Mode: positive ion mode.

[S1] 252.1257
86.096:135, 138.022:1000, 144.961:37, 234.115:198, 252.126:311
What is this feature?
Best ion formula, uncertain: C10H22NO4S+. It comes off at 593 s.
Annotated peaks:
- 86.096: C5H12N+ loss of C5H10O4S
- 138.022: C3H8NO3S+ loss of C7H14O
- 234.115: C10H20NO3S+ loss of H2O
- 252.126: C10H22NO4S+ precursor
Structure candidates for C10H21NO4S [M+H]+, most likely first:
- CC(C)(C)C(CCO)NC(=O)CS(C)(=O)=O (0.20)
- none of these (0.80)

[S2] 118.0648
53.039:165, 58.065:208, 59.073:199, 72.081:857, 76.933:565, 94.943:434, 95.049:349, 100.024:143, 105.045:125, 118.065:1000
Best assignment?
The ion is C8H8N+. It comes off at 592 s.

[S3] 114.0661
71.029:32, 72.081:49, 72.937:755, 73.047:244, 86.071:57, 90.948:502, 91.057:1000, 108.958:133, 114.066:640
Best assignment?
Best ion formula, uncertain: C4H8N3O+. This spectrum alone may not be enough to confirm it. Much of the strong signal is not assigned to this ion. It comes off at 594 s.

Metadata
Organism: Homo sapiens
Sample: material: cord serum; method: LC-MS/MS positive, data-dependent MS2 setting IE2
Project: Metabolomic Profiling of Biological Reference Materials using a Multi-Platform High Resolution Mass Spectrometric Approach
